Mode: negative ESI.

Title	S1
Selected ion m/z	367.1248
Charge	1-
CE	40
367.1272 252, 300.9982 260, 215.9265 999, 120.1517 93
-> Tentative composition C14H23O11-. This scan alone may not settle the call. Much of the strong signal is not assigned to this ion. RT 224 s.

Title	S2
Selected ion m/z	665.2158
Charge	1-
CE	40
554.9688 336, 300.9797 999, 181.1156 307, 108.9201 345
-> Tentative composition C24H41O21-. This scan alone may not settle the call. Much of the strong signal is not assigned to this ion. RT 223 s.

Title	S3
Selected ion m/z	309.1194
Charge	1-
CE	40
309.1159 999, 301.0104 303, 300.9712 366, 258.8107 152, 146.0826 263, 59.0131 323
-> Tentative composition C12H21O9-. This scan alone may not settle the call. RT 205 s.

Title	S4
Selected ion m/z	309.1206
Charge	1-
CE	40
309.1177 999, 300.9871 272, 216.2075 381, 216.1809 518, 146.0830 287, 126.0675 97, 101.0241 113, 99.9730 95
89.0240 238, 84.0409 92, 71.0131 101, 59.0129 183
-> Tentative composition C12H21O9-. This scan alone may not settle the call. RT 235 s.

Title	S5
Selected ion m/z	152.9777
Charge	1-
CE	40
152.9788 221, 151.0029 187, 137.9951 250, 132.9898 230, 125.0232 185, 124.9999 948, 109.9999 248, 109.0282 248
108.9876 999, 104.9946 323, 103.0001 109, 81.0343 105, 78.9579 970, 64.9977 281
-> Mass differences fit CO2 to 108.9876. The spectrum may be mixed. RT 239 s.

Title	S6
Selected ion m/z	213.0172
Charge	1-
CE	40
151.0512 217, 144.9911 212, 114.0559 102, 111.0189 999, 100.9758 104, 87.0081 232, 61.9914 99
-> Unassigned. The spectrum may be mixed. RT 234 s.

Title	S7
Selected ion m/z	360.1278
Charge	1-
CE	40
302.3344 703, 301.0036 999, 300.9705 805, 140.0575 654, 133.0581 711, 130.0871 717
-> Tentative composition C13H23NNaO9-. This ion alone may not settle the call. Much of the strong signal is not assigned to this ion. RT 202 s.

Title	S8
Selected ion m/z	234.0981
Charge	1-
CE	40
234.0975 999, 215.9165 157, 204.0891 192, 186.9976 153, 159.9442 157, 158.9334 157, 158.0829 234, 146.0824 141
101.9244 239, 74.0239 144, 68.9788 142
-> Tentative composition C9H16NO6-. This scan alone may not settle the call. The spectrum may be mixed. RT 201 s.

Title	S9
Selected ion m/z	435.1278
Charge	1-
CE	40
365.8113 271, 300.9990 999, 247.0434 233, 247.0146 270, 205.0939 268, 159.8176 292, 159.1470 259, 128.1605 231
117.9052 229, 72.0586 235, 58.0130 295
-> Tentative composition C15H28ClO12-. This ion alone may not settle the call. Much of the strong signal is not assigned to this ion. RT 221 s.

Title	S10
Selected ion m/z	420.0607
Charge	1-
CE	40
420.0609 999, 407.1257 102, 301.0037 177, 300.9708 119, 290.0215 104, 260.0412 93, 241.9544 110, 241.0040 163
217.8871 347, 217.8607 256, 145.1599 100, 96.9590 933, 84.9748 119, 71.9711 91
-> Likely inorganic or metal-containing ion. RT 254 s.

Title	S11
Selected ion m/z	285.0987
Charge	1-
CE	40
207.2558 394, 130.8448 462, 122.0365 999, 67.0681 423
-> Tentative composition C13H17O7-. This scan alone may not settle the call. Much of the strong signal is not assigned to this ion. The spectrum may be mixed. RT 247 s.

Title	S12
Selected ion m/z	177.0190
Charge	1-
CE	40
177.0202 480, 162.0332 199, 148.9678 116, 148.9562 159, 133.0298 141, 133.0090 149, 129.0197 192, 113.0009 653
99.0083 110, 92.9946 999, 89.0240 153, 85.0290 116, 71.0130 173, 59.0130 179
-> Unassigned. The spectrum may be mixed. RT 225 s.

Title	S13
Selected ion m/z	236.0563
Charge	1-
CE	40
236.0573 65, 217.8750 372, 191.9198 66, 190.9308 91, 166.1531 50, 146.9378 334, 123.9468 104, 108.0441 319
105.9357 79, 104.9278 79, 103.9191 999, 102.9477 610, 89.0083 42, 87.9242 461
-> Likely inorganic or metal-containing ion. The spectrum may be mixed. RT 221 s.

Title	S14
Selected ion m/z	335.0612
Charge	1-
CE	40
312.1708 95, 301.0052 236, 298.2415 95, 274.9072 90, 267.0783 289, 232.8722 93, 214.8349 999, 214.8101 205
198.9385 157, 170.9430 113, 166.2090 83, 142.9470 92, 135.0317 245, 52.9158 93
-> Likely inorganic or metal-containing ion. The spectrum may be mixed. RT 250 s.

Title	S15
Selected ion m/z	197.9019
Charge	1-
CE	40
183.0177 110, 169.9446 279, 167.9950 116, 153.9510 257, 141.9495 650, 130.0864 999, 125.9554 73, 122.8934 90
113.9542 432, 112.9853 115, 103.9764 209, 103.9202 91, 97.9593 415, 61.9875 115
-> Likely inorganic or metal-containing ion. The spectrum may be mixed. RT 239 s.

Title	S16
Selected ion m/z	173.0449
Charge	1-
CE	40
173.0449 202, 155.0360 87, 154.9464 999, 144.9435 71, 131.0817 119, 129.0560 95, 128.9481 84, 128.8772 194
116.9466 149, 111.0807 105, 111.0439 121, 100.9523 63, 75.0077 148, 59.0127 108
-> Tentative composition C7H9O5-. Much of the strong signal is not assigned to this ion. The spectrum may be mixed. RT 238 s.

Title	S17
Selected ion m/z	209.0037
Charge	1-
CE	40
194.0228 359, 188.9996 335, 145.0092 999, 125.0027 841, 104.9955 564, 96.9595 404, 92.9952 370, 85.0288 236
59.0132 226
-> No annotation. The spectrum may be mixed. RT 240 s.

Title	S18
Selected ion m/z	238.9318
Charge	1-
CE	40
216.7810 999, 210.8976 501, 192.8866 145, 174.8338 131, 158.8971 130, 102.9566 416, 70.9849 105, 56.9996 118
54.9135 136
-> Likely inorganic or metal-containing ion. The spectrum may be mixed. RT 248 s.

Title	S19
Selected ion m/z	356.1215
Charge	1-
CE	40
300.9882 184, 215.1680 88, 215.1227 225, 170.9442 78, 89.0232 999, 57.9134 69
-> No confident match or formula. RT 208 s.

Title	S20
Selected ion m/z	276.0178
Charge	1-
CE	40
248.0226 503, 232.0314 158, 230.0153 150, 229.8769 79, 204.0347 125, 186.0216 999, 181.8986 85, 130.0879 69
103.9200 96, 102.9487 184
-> Ranked ion formulas (unconfirmed): C9H10NO7S-, score 0.64. Under C9H10NO7S-: main product ions: 248.0226 C8H10NO6S-, 186.0216 C7H8NO3S-. RT 234 s.

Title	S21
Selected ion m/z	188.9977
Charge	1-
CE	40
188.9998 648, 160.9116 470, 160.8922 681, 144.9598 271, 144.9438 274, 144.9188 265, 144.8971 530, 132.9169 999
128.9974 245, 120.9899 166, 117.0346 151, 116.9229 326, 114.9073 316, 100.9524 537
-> Likely inorganic or metal-containing ion. The spectrum may be mixed. RT 242 s.

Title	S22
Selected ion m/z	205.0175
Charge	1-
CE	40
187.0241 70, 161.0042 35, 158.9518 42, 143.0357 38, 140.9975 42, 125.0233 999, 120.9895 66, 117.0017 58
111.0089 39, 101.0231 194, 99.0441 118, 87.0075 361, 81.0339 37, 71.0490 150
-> Ranked ion formulas (unconfirmed): C7H9O5S-, score 0.44. The spectrum may be mixed. RT 216 s.

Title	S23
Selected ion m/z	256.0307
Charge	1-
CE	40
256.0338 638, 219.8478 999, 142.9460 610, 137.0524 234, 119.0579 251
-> Likely inorganic or metal-containing ion. The spectrum may be mixed. RT 225 s.

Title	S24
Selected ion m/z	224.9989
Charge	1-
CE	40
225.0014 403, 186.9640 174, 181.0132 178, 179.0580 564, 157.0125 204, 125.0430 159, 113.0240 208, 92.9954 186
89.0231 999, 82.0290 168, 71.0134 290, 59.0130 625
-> Unknown. The spectrum may be mixed. RT 211 s.

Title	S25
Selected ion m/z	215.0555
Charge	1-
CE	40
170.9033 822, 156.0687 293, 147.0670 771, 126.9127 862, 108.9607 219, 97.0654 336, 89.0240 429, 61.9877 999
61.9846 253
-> No annotation. The spectrum may be mixed. RT 231 s.

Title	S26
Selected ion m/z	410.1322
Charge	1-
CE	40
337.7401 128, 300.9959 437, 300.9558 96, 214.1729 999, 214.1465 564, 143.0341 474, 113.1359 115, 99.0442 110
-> Unassigned. RT 209 s.

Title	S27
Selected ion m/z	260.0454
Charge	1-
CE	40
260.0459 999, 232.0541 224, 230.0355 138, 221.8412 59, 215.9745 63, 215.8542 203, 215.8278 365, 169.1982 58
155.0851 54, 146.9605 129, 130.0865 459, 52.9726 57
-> Unassigned. RT 211 s.

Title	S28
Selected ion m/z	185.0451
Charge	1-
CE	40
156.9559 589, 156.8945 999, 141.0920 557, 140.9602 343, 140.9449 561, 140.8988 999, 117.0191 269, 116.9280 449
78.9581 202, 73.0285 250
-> No confident match or formula. The spectrum may be mixed. RT 199 s.

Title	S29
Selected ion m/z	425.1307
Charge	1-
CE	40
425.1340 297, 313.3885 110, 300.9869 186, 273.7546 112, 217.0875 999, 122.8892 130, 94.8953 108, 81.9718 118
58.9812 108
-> Ranked ion formulas (unconfirmed): C29H17N2O2-, score 0.09. RT 252 s.

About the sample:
Organism: Triticum aestivum
Instrument: Thermo Q Exactive HF-X Orbitrap
Material: grain
Method: negative polarity, C18
Extract: 80% methanol
Strain: Zhoumai 22
Run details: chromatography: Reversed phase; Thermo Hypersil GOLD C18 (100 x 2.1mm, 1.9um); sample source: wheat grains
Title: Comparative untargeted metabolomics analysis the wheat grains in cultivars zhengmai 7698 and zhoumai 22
